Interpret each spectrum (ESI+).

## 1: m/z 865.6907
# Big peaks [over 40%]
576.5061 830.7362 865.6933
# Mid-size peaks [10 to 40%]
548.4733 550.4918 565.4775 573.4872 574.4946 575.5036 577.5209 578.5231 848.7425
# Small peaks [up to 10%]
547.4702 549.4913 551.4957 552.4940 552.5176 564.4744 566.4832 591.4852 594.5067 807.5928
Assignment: Ion formula probably C53H94NaO7+. Another ion of the same compound would help confirm this. Confidence 0.74. Retention time: 9.3 min.
Annotated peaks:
  549.4913 = C35H65O4+
  865.6933 = C53H94NaO7+ (precursor)

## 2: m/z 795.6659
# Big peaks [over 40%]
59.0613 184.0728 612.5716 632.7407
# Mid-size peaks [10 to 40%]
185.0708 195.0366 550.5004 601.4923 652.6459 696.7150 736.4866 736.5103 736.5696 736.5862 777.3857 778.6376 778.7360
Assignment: Precursor loses NH3 to 778.6376. Fragments with one fitting formula: 59.0613 C2H7N2+. No formula scored well. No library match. Retention time: 9.2 min.

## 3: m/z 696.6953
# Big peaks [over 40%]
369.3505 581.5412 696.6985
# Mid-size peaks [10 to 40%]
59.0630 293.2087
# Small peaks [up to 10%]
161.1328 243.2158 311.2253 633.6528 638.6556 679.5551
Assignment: Reads as inorganic or metal-containing ion. This scan alone may not settle the call. Confidence 0.75. Retention time: 8.9 min.

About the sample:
Sample origin: Homo sapiens
Run details: method: positive mode QTOF; clinical group: healthy control; material: fasted plasma
Data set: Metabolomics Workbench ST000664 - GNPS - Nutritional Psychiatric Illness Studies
